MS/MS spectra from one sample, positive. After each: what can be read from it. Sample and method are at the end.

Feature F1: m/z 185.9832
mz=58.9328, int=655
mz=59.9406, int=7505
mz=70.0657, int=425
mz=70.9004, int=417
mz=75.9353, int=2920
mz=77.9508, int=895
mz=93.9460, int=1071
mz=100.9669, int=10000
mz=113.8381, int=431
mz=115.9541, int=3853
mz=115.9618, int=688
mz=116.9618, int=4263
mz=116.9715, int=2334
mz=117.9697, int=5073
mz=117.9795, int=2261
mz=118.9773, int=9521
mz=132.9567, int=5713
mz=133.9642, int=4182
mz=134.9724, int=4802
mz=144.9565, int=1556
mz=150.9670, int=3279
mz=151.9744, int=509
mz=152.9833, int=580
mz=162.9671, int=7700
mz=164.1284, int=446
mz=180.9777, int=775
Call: Likely inorganic or metal-containing ion. Confidence 0.80. Retention time: 4.4 min.

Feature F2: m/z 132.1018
mz=69.0698, int=360
mz=72.0443, int=9154, assignment=C3H6NO+ (C3H8O lost)
mz=86.0963, int=10000, assignment=C5H12N+ (CH2O2 lost)
mz=132.1015, int=257, assignment=precursor
Call: [M+H]+ of C6H13NO2; a weak lead is Leucine, CC(C)CC(N)C(=O)O or something close to it. Class: Carboxylic acids and derivatives. Confidence 0.68. Retention time: 4.0 min.
Chance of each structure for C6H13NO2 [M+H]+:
  Leucine, CC(C)CC(N)C(=O)O (68%)
  Isoleucine, CCC(C)C(N)C(=O)O (4%)
  none of these (28%)

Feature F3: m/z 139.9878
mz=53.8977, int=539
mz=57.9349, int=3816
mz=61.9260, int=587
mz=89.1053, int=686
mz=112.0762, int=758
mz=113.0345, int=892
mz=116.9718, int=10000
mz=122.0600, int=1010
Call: Likely inorganic or metal-containing ion. A better scan would help confirm this. Confidence 0.78. Retention time: 3.8 min.

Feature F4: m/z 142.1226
mz=55.0544, int=2325, assignment=C4H7+ (C4H9NO lost)
mz=56.9424, int=1255
mz=59.9303, int=921
mz=59.9405, int=920
mz=60.0445, int=10000, assignment=C2H6NO+ (C6H10 lost)
mz=72.9370, int=2107
mz=83.0855, int=3867, assignment=C6H11+ (C2H5NO lost)
mz=90.9476, int=681
mz=102.9626, int=687
mz=113.9637, int=1980
mz=118.9674, int=3987
mz=131.9740, int=1627
mz=142.1226, int=6411, assignment=precursor
Call: Ion C8H16NO+, likely [M+H]+ of C8H15NO; structure open. Confidence 0.86. Retention time: 4.4 min.
Chance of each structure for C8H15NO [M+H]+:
  N-Cyclohexylacetamide, CC(=O)NC1CCCCC1 (49%)
  none of these (51%)

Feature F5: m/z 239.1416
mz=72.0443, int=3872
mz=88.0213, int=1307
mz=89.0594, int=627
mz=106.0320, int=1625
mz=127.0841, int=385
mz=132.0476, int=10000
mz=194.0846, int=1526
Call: Neutral losses: C2H7N to 194.0846. Fragments with one fitting formula: 89.0594 C4H9O2+. Candidate ion formulas, none certain: C9H23N2O3S+, score 0.13. Retention time: 4.0 min.

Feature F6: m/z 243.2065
mz=55.0240, int=468
mz=57.0698, int=577, assignment=C4H9+
mz=58.0653, int=9336, assignment=C3H8N+
mz=63.9530, int=544
mz=81.0698, int=671, assignment=C6H9+
mz=84.0806, int=1947, assignment=C5H10N+
mz=92.9894, int=611
mz=113.9565, int=539
mz=123.1166, int=1782, assignment=C9H15+
mz=125.9461, int=595
mz=128.0705, int=4395, assignment=C6H10NO2+
mz=170.1175, int=1388, assignment=C9H16NO2+ (C4H11N lost)
mz=243.2063, int=10000, assignment=precursor
Call: Best ion formula, uncertain: C13H27N2O2+. Confidence 0.66. Retention time: 3.9 min.
Chance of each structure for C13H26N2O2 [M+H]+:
  propan-2-yl N-(2,2,6,6-tetramethylpiperidin-4-yl)carbamate, CC(C)OC(=O)NC1CC(C)(C)NC(C)(C)C1 (7%)
  CCCOC(=O)NC1CC(C)(C)NC(C)(C)C1 (in silico) (3%)
  none of these (90%)

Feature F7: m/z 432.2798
mz=87.0436, int=491, assignment=C4H7O2+
mz=89.0595, int=10000, assignment=C4H9O2+ (piece *CCOCCO)
mz=133.0859, int=5347, assignment=C6H13O3+ (piece *CCOCCOCCO)
mz=177.1120, int=1729, assignment=C8H17O4+ (piece *CCOCCOCCOCCO)
mz=225.7661, int=405
mz=332.3328, int=407
mz=415.2538, int=2903, assignment=C18H39O10+ (NH3 lost)
Call: Likely Nonaethylene glycol, OCCOCCOCCOCCOCCOCCOCCOCCOCCO (C18H38O10, [M+NH4]+). Class: Organooxygen compounds. Confidence 0.88. Retention time: 4.0 min.
Chance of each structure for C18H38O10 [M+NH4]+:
  Nonaethylene glycol, OCCOCCOCCOCCOCCOCCOCCOCCOCCO (88%)
  none of these (12%)

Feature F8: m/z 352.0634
mz=50.1044, int=284
mz=50.5793, int=297
mz=54.8221, int=308
mz=55.4651, int=277
mz=57.1048, int=308
mz=60.3966, int=327
mz=79.8429, int=337
mz=80.6206, int=313
mz=105.7907, int=469
mz=189.2876, int=375
mz=270.0906, int=2842, assignment=C19H12NO+ (H2O3S lost)
mz=272.1067, int=1302, assignment=C19H14NO+ (SO3 lost)
mz=352.0627, int=10000, assignment=precursor
Call: Best ion formula, uncertain: C19H14NO4S+. Confidence 0.76. Retention time: 4.3 min.

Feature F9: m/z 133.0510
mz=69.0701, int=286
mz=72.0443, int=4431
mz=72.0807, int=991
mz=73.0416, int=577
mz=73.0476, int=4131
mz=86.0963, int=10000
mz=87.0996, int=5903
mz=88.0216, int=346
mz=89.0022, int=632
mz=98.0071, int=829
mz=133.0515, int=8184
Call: Fragments with one fitting formula: 72.0807 C4H10N+, 72.0443 C3H6NO+. Retention time: 4.1 min.

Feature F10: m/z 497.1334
mz=62.9431, int=453
mz=63.9286, int=498
mz=76.0214, int=6455, assignment=C2H6NS+
mz=84.0443, int=3035, assignment=C4H6NO+
mz=130.0499, int=10000, assignment=C5H8NO3+
mz=148.0393, int=4683, assignment=C8H6NO2+
mz=158.9692, int=589
mz=162.0223, int=686, assignment=C5H8NO3S+
mz=172.0604, int=1921, assignment=C7H10NO4+
mz=189.0331, int=1530
mz=247.0747, int=2253
mz=275.0694, int=4556
mz=340.2941, int=611
mz=387.8742, int=696
Call: Ion C20H25N4O9S+, likely [M+H]+ of C20H24N4O9S; structure open. Class: Carboxylic acids and derivatives. Confidence 0.78. Retention time: 3.9 min.

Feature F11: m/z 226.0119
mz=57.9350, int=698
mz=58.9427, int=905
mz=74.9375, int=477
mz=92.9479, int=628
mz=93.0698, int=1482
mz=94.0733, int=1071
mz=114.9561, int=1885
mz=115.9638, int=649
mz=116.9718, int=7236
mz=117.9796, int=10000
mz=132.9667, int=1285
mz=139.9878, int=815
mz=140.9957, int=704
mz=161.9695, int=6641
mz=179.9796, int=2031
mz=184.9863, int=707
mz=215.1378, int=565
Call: Likely inorganic or metal-containing ion. Confidence 0.80. Retention time: 4.3 min.

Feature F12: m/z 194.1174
mz=58.0653, int=2085, assignment=C3H8N+
mz=59.0493, int=1001, assignment=C3H7O+
mz=72.0443, int=10000, assignment=C3H6NO+
mz=81.9170, int=333
mz=88.0168, int=367
mz=88.0213, int=2483
mz=89.0594, int=333
mz=106.0321, int=2510
mz=107.0490, int=1273, assignment=C7H7O+ (C4H9NO lost)
mz=121.0647, int=336
mz=132.0476, int=8374
mz=135.0438, int=6899, assignment=C8H7O2+ (C3H9N lost)
mz=148.1116, int=396
mz=149.0594, int=787, assignment=C9H9O2+ (C2H7N lost)
mz=158.8292, int=408
mz=180.1782, int=370
mz=194.1173, int=6665, assignment=precursor
Call: The ion is C11H16NO2+. A better scan would help confirm this. Confidence 0.97. Retention time: 4.2 min.

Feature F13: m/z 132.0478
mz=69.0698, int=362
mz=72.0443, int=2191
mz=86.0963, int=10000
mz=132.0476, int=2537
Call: Fragments with one fitting formula: 72.0443 C3H6NO+. Retention time: 4.0 min.

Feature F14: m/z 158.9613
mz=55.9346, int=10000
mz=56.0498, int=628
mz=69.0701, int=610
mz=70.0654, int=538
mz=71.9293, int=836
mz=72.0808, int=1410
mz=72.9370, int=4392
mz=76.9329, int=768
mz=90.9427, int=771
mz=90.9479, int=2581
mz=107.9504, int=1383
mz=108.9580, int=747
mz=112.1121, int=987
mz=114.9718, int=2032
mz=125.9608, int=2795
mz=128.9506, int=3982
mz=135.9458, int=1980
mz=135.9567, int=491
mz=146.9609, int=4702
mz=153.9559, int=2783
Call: Likely inorganic or metal-containing ion. Confidence 0.80. Retention time: 4.5 min.

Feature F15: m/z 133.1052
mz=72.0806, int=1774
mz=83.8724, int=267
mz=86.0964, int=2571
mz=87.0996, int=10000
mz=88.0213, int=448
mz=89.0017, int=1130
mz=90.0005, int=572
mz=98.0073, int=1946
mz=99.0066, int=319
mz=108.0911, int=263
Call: The ion is C6H14NO2+. What was isolated is the M+1 isotope of that ion. Retention time: 4.5 min.

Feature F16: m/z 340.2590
mz=67.9818, int=292
mz=69.0699, int=1886, assignment=C5H9+
mz=79.0544, int=556, assignment=C6H7+
mz=96.0806, int=4832, assignment=C6H10N+
mz=97.0648, int=451, assignment=C6H9O+
mz=113.1073, int=2395, assignment=C6H13N2+
mz=114.0912, int=6255, assignment=C6H12NO+
mz=124.0209, int=319
mz=128.8870, int=302
mz=168.1748, int=308, assignment=C11H22N+
mz=209.1642, int=4336, assignment=C12H21N2O+
mz=226.1911, int=457, assignment=C12H24N3O+
mz=227.1753, int=1904, assignment=C12H23N2O2+
mz=228.1595, int=445, assignment=C12H22NO3+
mz=322.2478, int=6152, assignment=C18H32N3O2+ (H2O lost)
mz=340.2584, int=10000, assignment=precursor
Call: Likely O=C1CCCCCNC(=O)CCCCCNC(=O)CCCCCN1 (C18H33N3O3, [M+H]+). Class: Lactams. Confidence 0.75. Retention time: 3.9 min.
Chance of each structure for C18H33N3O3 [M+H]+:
  O=C1CCCCCNC(=O)CCCCCNC(=O)CCCCCN1 (75%)
  none of these (25%)

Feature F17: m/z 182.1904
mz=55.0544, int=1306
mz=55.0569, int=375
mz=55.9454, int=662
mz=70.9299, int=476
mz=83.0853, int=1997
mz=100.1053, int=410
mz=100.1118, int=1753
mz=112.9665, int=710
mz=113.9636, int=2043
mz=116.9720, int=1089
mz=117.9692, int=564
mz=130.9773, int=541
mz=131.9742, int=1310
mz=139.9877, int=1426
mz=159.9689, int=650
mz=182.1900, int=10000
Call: The ion is C12H24N+. Retention time: 4.3 min.

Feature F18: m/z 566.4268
mz=69.0699, int=936, assignment=C5H9+
mz=77.0270, int=414
mz=96.0805, int=2905, assignment=C6H10N+
mz=105.0452, int=452, assignment=C6H5N2+
mz=113.1073, int=1532, assignment=C6H13N2+
mz=114.0913, int=10000, assignment=C6H12NO+
mz=121.9845, int=463
mz=193.9393, int=516
mz=209.1641, int=3875, assignment=C12H21N2O+
mz=226.1924, int=870
mz=228.1603, int=844
mz=280.6939, int=617
mz=322.2484, int=1713, assignment=C18H32N3O2+
mz=435.3307, int=962
mz=453.3366, int=576
mz=490.0551, int=538
mz=490.5463, int=670
mz=492.4834, int=510
mz=548.4127, int=1675
mz=566.4263, int=9482, assignment=precursor
Call: Tentatively O=C1CCCCCNC(=O)CCCCCNC(=O)CCCCCNC(=O)CCCCCNC(=O)CCCCCN1 (C30H55N5O5, [M+H]+). Confidence 0.55. Retention time: 4.4 min.
Chance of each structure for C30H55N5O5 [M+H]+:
  O=C1CCCCCNC(=O)CCCCCNC(=O)CCCCCNC(=O)CCCCCNC(=O)CCCCCN1 (55%)
  none of these (45%)

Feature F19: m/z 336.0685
mz=85.0776, int=541
mz=101.9571, int=568
mz=254.0960, int=3967, assignment=C19H12N+ (H2O3S lost)
mz=256.1120, int=1310, assignment=C19H14N+ (SO3 lost)
mz=336.0677, int=10000, assignment=precursor
Call: Best ion formula, uncertain: C19H14NO3S+. Confidence 0.69. Retention time: 4.3 min.
Chance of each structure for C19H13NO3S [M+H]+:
  3-benzo[b]quinolizin-5-ium-11-ylbenzenesulfonic acid, O=S(=O)([O-])c1cccc(-c2c3ccccc3c[n+]3ccccc23)c1 (33%)
  2-phenanthridin-6-ylbenzenesulfonic acid, O=S(=O)(O)c1ccccc1-c1nc2ccccc2c2ccccc12 (7%)
  none of these (60%)

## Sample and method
Organism or sample type: Mus musculus
Acquired on: Q Exactive
Extract: 70% methanol
Genotype: wild type
Material: gallbladder
Dataset: BAAT knockout mouse metabolome
MassIVE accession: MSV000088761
